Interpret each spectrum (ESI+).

{"spectrum": 1, "precursorMz": 394.1976, "peak_mz": [235.1062,120.0806,86.0989,130.0656,233.1642,103.0486,394.2022,376.1805,133.0664,103.0560,147.0823,218.0854,211.1117,204.0665,93.0706,201.1147,70.0689,322.0692,279.1634,201.1277], "abundance": [1.00,0.71,0.18,0.11,0.10,0.10,0.10,0.10,0.10,0.08,0.08,0.07,0.07,0.07,0.06,0.05,0.04,0.03,0.03,0.02], "label": ["","C8H10N+","","C9H8N+","C14H21N2O+","","C19H28N3O6+ (precursor)","","","","","","C15H15O+","C11H10NO3+","C7H9+","","","","",""]}
Assignment: Ion C19H28N3O6+, likely [M+H]+ of C19H27N3O6; structure open. (p = 0.74). It comes off at 12.8 min.
Structure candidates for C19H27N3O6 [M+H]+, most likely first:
  Asp-Phe-Ile, CCC(C)C(NC(=O)C(Cc1ccccc1)NC(=O)C(N)CC(=O)O)C(=O)O 0.17
  Leu-Phe-Asp, CC(C)CC(N)C(=O)NC(Cc1ccccc1)C(=O)NC(CC(=O)O)C(=O)O 0.11
  Phe-Asp-Ile, CCC(C)C(NC(=O)C(CC(=O)O)NC(=O)C(N)Cc1ccccc1)C(=O)O 0.08
  Asp-Phe-Leu, CC(C)CC(NC(=O)C(Cc1ccccc1)NC(=O)C(N)CC(=O)O)C(=O)O 0.06
  Phe-Leu-Asp, CC(C)CC(NC(=O)C(N)Cc1ccccc1)C(=O)NC(CC(=O)O)C(=O)O 0.06
  not listed 0.52

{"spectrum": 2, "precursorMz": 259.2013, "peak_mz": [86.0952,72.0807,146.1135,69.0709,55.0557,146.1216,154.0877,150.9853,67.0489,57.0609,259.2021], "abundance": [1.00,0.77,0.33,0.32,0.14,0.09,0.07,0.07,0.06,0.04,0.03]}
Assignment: Tentative composition C13H27N2O3+. The call may need more than this one scan. It comes off at 12.7 min.

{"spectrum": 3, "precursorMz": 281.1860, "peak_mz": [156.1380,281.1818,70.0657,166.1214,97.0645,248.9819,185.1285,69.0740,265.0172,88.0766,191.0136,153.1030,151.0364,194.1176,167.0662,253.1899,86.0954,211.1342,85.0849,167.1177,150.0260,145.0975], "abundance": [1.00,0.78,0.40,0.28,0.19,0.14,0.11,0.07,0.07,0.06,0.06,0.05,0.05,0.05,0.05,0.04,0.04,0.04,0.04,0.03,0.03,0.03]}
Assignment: Small ions: 153.1030 C8H13N2O+, 88.0766 C4H10NO+, 70.0657 C4H8N+. Ranked ion formulas (unconfirmed): C15H25N2O3+ (61% of fragment height). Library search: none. It comes off at 12.8 min.

{"spectrum": 4, "precursorMz": 358.2697, "peak_mz": [86.0975,199.1796,227.1749,245.1861,69.0721,358.2680,132.1022,171.1851], "abundance": [1.00,0.44,0.22,0.20,0.16,0.02,0.02,0.01], "label": ["C5H12N+","C11H23N2O+","C12H23N2O2+","C12H25N2O3+","","C18H36N3O4+ (precursor)","",""]}
Assignment: Ion C18H36N3O4+, likely [M+H]+ of C18H35N3O4; structure open. (p = 0.98). It comes off at 12.5 min.
Structure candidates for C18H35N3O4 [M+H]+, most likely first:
  Leu-leu-leu, CC(C)CC(N)C(=O)NC(CC(C)C)C(=O)NC(CC(C)C)C(=O)O 0.15
  Ile-Ile-Ile, CCC(C)C(N)C(=O)NC(C(=O)NC(C(=O)O)C(C)CC)C(C)CC 0.04
  not listed 0.81

{"spectrum": 5, "precursorMz": 394.1960, "peak_mz": [120.0805,235.1080,394.1958,218.0703,263.1153,189.1069,320.1231,172.0827,103.0525,271.0922,235.0864,57.0781,217.1063,201.1266,176.0672,159.1200,376.1776,277.1156,263.0892,86.0943,172.0715], "abundance": [1.00,0.99,0.54,0.40,0.28,0.24,0.22,0.13,0.13,0.12,0.11,0.11,0.11,0.07,0.07,0.06,0.05,0.04,0.04,0.03,0.03], "label": ["C8H10N+","C12H15N2O3+","C19H28N3O6+ (precursor)","C11H10N2O3+•","C14H17NO4+•","","C15H18N3O5+","","","C11H15N2O6+","","","C10H17O5+","","C5H10N3O4+","","","","","",""]}
Assignment: Tentative composition C19H28N3O6+. This scan alone may not settle the call. (p = 0.73). It comes off at 12.8 min.
Structure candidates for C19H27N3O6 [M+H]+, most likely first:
  Asp-Phe-Ile, CCC(C)C(NC(=O)C(Cc1ccccc1)NC(=O)C(N)CC(=O)O)C(=O)O 0.11
  Leu-Phe-Asp, CC(C)CC(N)C(=O)NC(Cc1ccccc1)C(=O)NC(CC(=O)O)C(=O)O 0.07
  Phe-Asp-Ile, CCC(C)C(NC(=O)C(CC(=O)O)NC(=O)C(N)Cc1ccccc1)C(=O)O 0.05
  Asp-Phe-Leu, CC(C)CC(NC(=O)C(Cc1ccccc1)NC(=O)C(N)CC(=O)O)C(=O)O 0.04
  Phe-Leu-Asp, CC(C)CC(NC(=O)C(N)Cc1ccccc1)C(=O)NC(CC(=O)O)C(=O)O 0.04
  not listed 0.69

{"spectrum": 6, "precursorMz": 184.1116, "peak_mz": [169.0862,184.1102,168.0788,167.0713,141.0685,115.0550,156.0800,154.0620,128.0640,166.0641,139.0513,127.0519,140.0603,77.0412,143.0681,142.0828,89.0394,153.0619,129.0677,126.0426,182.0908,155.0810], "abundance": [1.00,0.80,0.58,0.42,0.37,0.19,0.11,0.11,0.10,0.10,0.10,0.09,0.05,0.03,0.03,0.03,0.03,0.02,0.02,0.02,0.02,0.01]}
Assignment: Mass differences fit C2H4 to 156.0800. Small ions: 115.0550 C9H7+. Formula: undetermined. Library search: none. It comes off at 12.8 min.

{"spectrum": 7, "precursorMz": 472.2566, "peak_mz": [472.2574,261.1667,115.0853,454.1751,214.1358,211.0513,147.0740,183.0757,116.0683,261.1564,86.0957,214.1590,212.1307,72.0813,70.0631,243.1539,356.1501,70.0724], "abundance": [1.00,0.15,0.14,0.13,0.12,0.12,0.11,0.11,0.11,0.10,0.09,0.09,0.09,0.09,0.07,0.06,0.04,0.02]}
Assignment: Small ions: 86.0957 C5H12N+, 72.0813 C4H10N+. Formula: undetermined. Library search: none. It comes off at 12.8 min.

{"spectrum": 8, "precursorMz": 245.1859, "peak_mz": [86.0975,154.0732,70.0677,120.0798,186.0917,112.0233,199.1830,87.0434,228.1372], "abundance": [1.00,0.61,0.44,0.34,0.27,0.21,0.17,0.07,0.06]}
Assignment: The ion is C12H25N2O3+. Possibly formed in the source. It comes off at 12.8 min.

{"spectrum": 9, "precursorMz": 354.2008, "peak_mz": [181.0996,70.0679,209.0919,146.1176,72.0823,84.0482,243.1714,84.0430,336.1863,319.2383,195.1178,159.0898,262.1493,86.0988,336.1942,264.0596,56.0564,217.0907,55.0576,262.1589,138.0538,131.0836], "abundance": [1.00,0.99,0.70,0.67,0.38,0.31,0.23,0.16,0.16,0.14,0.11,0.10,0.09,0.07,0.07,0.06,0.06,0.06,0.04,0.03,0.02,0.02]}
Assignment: The ion is C17H28N3O5+. This ion alone may not settle the call. It comes off at 12.6 min.

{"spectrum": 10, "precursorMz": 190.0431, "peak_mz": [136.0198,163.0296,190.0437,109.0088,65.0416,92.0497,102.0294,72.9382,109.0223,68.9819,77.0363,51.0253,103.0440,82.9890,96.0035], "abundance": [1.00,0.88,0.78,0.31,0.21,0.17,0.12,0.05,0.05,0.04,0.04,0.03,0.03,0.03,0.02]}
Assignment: Tentative composition C9H8N3S+. The call may need more than this one scan. Some main peaks are unassigned, so the spectrum may be mixed. It comes off at 12.7 min.

{"spectrum": 11, "precursorMz": 471.2802, "peak_mz": [263.1368,120.0807,116.0704,70.0674,243.1333,181.0959,209.0908,215.1355,471.2865,229.1521,86.0980,328.1603,356.2162,356.1643,84.0463,213.1260,103.0517,217.1313,283.1503,227.1013,226.1259,453.1678], "abundance": [1.00,0.64,0.49,0.29,0.25,0.23,0.10,0.10,0.10,0.10,0.07,0.07,0.07,0.05,0.04,0.04,0.04,0.03,0.02,0.02,0.02,0.02], "label": ["","C8H10N+","C5H10NO2+","","C11H19N2O4+","","C10H13N2O3+","","C22H39N4O7+ (precursor)","","","","C17H30N3O5+","","","","","","","","",""]}
Assignment: Ion C22H39N4O7+, likely [M+H]+ of C22H38N4O7; structure open. (p = 0.85). It comes off at 12.5 min.

{"spectrum": 12, "precursorMz": 366.2010, "peak_mz": [120.0805,207.1106,366.2036,219.1334,235.1128,132.0995,162.0951,86.0957,315.1426,144.0814,103.0564,70.0701,348.1891,112.1126,252.0441,223.1450,162.0804,159.0944,91.0578,201.1188,173.1193,131.1169], "abundance": [1.00,0.83,0.61,0.34,0.32,0.20,0.18,0.16,0.14,0.13,0.11,0.10,0.10,0.08,0.08,0.08,0.07,0.07,0.05,0.05,0.05,0.04], "label": ["C8H10N+","","C18H28N3O5+ (precursor)","C9H19N2O4+","C17H15O+","","","C5H12N+","","C10H10N+","","","","C7H14N+","","C12H19N2O2+","","","","","","C6H15N2O+"]}
Assignment: Ion C18H28N3O5+, likely [M+H]+ of C18H27N3O5; structure open. (p = 0.96). It comes off at 12.6 min.
Structure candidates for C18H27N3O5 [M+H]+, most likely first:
  Phe-Ser-Leu, CC(C)CC(NC(=O)C(CO)NC(=O)C(N)Cc1ccccc1)C(=O)O 0.30
  Phe-Ser-Ile, CCC(C)C(NC(=O)C(CO)NC(=O)C(N)Cc1ccccc1)C(=O)O 0.07
  not listed 0.63

{"spectrum": 13, "precursorMz": 358.2689, "peak_mz": [86.0967,199.1798,227.1749,245.1861,69.0715,132.1026,358.2655], "abundance": [1.00,0.34,0.16,0.13,0.09,0.01,0.01], "label": ["C5H12N+","C11H23N2O+","C12H23N2O2+","C12H25N2O3+","","",""]}
Assignment: Ion C18H36N3O4+, likely [M+H]+ of C18H35N3O4; structure open. (p = 0.99). It comes off at 12.5 min.
Structure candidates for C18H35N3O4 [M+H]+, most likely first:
  Leu-leu-leu, CC(C)CC(N)C(=O)NC(CC(C)C)C(=O)NC(CC(C)C)C(=O)O 0.15
  Ile-Ile-Ile, CCC(C)C(N)C(=O)NC(C(=O)NC(C(=O)O)C(C)CC)C(C)CC 0.04
  not listed 0.81

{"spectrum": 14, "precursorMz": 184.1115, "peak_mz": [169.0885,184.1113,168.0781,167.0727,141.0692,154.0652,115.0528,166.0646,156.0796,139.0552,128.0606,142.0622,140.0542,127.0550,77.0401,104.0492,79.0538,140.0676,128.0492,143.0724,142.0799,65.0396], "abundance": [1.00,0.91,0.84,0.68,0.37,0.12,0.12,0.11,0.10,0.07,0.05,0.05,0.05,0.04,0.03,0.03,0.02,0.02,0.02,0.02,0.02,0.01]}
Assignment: Ion C13H14N+, likely [M+H]+ of C13H13N; structure open. It comes off at 12.9 min.

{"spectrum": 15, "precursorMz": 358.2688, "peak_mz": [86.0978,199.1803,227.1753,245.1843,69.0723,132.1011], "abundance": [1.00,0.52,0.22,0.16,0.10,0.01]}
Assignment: The ion is C18H36N3O4+. This scan alone may not settle the call. It comes off at 12.5 min.

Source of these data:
Source given for the study: vinegar
Acquired on: Agilent 5977B,  TripleTOF5600
Material: commercial vinegar
Data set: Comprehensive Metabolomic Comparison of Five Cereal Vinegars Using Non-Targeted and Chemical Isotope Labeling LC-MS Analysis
Tags: GC-MS, LC-MS
